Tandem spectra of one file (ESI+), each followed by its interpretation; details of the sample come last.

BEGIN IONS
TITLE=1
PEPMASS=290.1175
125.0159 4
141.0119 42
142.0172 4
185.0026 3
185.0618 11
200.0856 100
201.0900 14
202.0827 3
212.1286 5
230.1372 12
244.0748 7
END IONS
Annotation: Tentative formulas, best first: C11H20N3O4S+ 0.51. The first would be C11H19N3O4S as [M+H]+. Under C11H20N3O4S+: fragment formulas: 244.0748 C9H14N3O3S+, 212.1286 C11H18NO3+, 200.0856 C8H14N3OS+, 141.0119 C5H5N2OS+. tR 0.4 min.

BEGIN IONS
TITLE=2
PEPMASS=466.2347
272.0594 3
285.1578 18 C14H23NO5+•
286.1645 5 C14H24NO5+
343.1665 8 C19H23N2O4+
344.1737 100 C19H24N2O4+•
345.1767 23
385.0453 6
466.2359 5 C26H32N3O5+ (precursor)
END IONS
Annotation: Best ion formula, uncertain: C26H32N3O5+. This ion alone may not settle the call. tR 4.4 min.

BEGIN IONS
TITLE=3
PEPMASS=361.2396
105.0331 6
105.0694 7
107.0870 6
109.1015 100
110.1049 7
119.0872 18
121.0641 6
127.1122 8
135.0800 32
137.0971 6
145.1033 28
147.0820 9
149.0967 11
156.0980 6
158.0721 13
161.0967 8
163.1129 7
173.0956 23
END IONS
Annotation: Fragments with one fitting formula: 149.0967 C10H13O+, 137.0971 C9H13O+, 127.1122 C8H15O+, 109.1015 C8H13+. Tentative formulas, best first: C23H29N4+ 0.13. tR 5.5 min.

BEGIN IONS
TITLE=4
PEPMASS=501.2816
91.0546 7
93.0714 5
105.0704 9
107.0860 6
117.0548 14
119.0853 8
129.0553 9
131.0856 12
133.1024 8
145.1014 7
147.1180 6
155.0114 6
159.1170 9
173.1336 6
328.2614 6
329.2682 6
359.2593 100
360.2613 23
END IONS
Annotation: Ion formula C22H46O10P+; adduct and structure open. A better scan would help confirm this. Some main peaks are unassigned, so the spectrum may be mixed. tR 6.4 min.

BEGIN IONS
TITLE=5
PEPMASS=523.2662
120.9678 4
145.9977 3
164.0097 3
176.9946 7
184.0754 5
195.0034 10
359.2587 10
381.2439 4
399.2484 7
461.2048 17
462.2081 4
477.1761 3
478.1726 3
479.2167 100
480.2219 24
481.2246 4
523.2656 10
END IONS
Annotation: Best ion formula, uncertain: C22H45NaO10P+. This ion alone may not settle the call. Some main peaks are unassigned, so the spectrum may be mixed. tR 6.5 min.

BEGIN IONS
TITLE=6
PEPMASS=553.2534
91.0566 5
176.9933 46 C3H7NaO5P+
177.9980 5
195.0028 77 C3H9NaO6P+
196.0110 6
269.0390 16
359.2580 14
360.2590 13
399.2578 10
461.2063 24 C23H35NaO6P+ (loss of C3H8O3)
463.2115 4
477.1644 8
478.1743 5
479.2166 14 C23H37NaO7P+ (loss of C3H6O2)
480.2270 4
535.2467 7
553.2544 100 C26H43NaO9P+ (precursor)
END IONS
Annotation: Tentatively the lipid LPG 20:5 (C26H43O9P, [M+Na]+). tR 6.6 min.

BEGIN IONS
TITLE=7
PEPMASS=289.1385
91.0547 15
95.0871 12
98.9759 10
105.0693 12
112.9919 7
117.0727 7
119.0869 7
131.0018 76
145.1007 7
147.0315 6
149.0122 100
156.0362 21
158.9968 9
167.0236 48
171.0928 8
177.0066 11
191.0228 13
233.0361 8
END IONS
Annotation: Fragments with one fitting formula: 171.0928 C11H11N2+, 91.0547 C7H7+. Possible markers: 91.0547 (benzyl or tropylium). tR 6.9 min.

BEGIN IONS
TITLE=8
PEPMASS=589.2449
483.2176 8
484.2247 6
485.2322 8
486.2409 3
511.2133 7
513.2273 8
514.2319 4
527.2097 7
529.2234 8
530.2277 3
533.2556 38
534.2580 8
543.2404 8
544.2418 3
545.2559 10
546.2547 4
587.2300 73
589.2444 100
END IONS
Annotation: Best ion formula, uncertain: C35H33N4O5+. tR 8.9 min.

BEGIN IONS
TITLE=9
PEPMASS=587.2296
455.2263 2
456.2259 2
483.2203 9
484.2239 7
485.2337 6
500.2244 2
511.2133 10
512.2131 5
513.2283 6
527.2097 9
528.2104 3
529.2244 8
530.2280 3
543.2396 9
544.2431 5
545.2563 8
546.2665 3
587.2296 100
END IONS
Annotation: Precursor loses CO2 to 543.2396, C2H4O2 to 527.2097, C2H2O3 to 513.2283. tR 9.0 min.

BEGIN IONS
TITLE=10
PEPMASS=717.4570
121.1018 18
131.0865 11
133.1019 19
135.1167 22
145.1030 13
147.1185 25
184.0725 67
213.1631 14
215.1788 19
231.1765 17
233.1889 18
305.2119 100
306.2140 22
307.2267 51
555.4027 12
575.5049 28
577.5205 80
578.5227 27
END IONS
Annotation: Precursor loses C6H10O5 to 555.4027. Fragments with one fitting formula: 135.1167 C10H15+, 133.1019 C10H13+, 121.1018 C9H13+. tR 9.2 min.

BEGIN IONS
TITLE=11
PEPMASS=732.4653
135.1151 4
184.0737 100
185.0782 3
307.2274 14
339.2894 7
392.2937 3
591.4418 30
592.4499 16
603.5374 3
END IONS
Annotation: Tentative formulas, best first: C39H67NNaO10+ 0.13. tR 9.2 min.

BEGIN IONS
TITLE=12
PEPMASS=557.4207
119.0859 15 C9H11+
121.1011 19 C9H13+
131.0854 16 C10H11+
133.1019 19 C10H13+
135.1173 36 C10H15+
145.1029 18
147.1172 29 C11H15+
149.1314 31
159.1167 17 C12H15+
161.1329 17 C12H17+
215.1797 27 C16H23+
233.1916 18
307.2271 97 C19H31O3+
308.2312 18
309.2411 18
465.3733 16 C32H49O2+ (loss of C3H8O3)
539.4110 20 C35H55O4+ (loss of H2O)
557.4206 100 C35H57O5+ (precursor)
END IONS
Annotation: Best ion formula, uncertain: C35H57O5+. tR 9.4 min.

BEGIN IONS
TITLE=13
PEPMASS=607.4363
91.0552 11 C7H7+
131.0869 14
133.0999 27
135.1157 12
145.1001 18
147.1179 13 C11H15+
171.1183 14
173.1322 14 C13H17+
175.1488 13 C13H19+
201.1640 17 C15H21+
213.1632 12
267.2111 21 C20H27+
285.2231 29 C20H29O+
305.2113 100 C19H29O3+
306.2146 26
359.2588 23 C23H35O3+
547.2718 31
607.4354 54 C39H59O5+ (precursor)
END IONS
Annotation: Best ion formula, uncertain: C39H59O5+. tR 9.5 min.

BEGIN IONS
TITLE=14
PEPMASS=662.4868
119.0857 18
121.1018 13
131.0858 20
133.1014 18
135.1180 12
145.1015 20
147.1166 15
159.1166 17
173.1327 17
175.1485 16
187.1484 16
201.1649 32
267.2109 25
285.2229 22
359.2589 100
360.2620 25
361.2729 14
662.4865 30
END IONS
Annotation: Fragments with one fitting formula: 173.1327 C13H17+, 159.1166 C12H15+, 147.1166 C11H15+, 145.1015 C11H13+, 133.1014 C10H13+, 131.0858 C10H11+, 121.1018 C9H13+, 119.0857 C9H11+. tR 9.5 min.

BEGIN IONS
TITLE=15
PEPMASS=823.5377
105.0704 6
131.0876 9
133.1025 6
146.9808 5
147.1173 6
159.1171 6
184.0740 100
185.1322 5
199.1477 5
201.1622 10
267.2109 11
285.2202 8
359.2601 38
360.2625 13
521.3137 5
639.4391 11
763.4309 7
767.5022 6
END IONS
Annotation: Fragments with one fitting formula: 159.1171 C12H15+, 147.1173 C11H15+, 105.0704 C8H9+. tR 9.5 min.

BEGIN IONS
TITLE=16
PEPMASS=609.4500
121.1032 13
123.1168 11 C9H15+
131.0842 12
133.1001 17
135.1174 18 C10H15+
147.1189 16
149.1318 12
163.1455 12
175.1478 13 C13H19+
187.1481 13 C14H19+
201.1647 17 C15H21+
267.2133 17
285.2221 21 C20H29O+
307.2271 100 C19H31O3+
308.2301 19
359.2581 33 C23H35O3+
517.4059 16 C36H53O2+ (loss of C3H8O3)
609.4529 84 C39H61O5+ (precursor)
END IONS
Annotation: Best ion formula, uncertain: C39H61O5+. tR 9.7 min.

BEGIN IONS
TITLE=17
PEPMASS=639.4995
95.0854 7 C7H11+
123.1173 8 C9H15+
133.1007 7 C10H13+
145.1007 9 C11H13+
147.1177 8 C11H15+
149.1342 7
175.1493 9 C13H19+
201.1617 13
267.2119 14 C20H27+
285.2221 14 C20H29O+
337.2738 100 C21H37O3+
338.2795 22
339.2822 7
359.2582 11 C23H35O3+
547.4477 12
621.4891 8 C41H65O4+ (loss of H2O)
622.4912 7
639.4971 50 C41H67O5+ (precursor)
END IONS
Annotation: Likely formula C41H66O5 ([M+H]+, ion C41H67O5+). Likely class: Glycerolipids. tR 9.9 min.

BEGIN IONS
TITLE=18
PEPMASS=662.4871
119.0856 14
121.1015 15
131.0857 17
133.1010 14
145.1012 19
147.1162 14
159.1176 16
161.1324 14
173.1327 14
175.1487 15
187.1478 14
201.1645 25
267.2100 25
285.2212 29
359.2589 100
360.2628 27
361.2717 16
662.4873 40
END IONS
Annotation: Fragments with one fitting formula: 173.1327 C13H17+, 161.1324 C12H17+, 159.1176 C12H15+, 145.1012 C11H13+, 133.1010 C10H13+, 131.0857 C10H11+, 121.1015 C9H13+, 119.0856 C9H11+. tR 10.0 min.

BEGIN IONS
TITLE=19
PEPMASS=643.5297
95.0876 13
109.1023 12 C8H13+
121.1031 13
123.1180 13 C9H15+
135.1184 13
161.1334 12 C12H17+
289.2544 18 C20H33O+
337.2737 44 C21H37O3+
338.2779 23
339.2914 12 C21H39O3+
363.2877 23
625.5206 24 C41H69O4+ (loss of H2O)
626.5266 12 C41H70O4+•
640.4479 35
640.5078 12
640.9398 22
641.4484 12
643.5278 100 C41H71O5+ (precursor)
END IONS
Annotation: Likely formula C41H70O5 ([M+H]+, ion C41H71O5+). Likely class: Glycerolipids. tR 10.4 min.

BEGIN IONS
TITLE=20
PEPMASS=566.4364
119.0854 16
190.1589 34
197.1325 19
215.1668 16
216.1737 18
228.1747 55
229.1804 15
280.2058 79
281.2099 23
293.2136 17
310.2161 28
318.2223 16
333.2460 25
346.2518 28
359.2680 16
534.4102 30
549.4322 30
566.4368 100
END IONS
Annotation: Precursor loses CH4O to 534.4102. Fragments with one fitting formula: 119.0854 C9H11+. Tentative formulas, best first: C32H60N3O3S+ 0.10. tR 11.2 min.

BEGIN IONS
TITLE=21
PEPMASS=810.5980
146.9813 89 C2H5NaO4P+
184.0745 12
467.2560 9 C23H41NaO6P+
603.5349 16
604.5439 9 C35H75NO4P+
605.5500 29
606.5571 12
625.5189 32
627.5327 46 C39H72NaO4+
628.5358 25
741.6157 15 C44H86O6P+ (loss of NNaO2)
749.5128 29
750.5153 9
751.5254 68 C41H77NaO8P+ (loss of C3H9N)
752.5243 37 C40H76NNaO8P+ (loss of C4H10)
753.5292 9
808.5856 49
810.6033 100 C44H86NNaO8P+ (precursor)
END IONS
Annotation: Best ion formula, uncertain: C44H86NNaO8P+. A better scan would help confirm this. tR 12.3 min.

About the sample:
Source given for the study: food metagenome
Mass spectrometer: maXis
Material: food
Extract: ethanol-water
Method: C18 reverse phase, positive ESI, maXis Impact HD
Project: GFOP - Food - Plate1-26;28
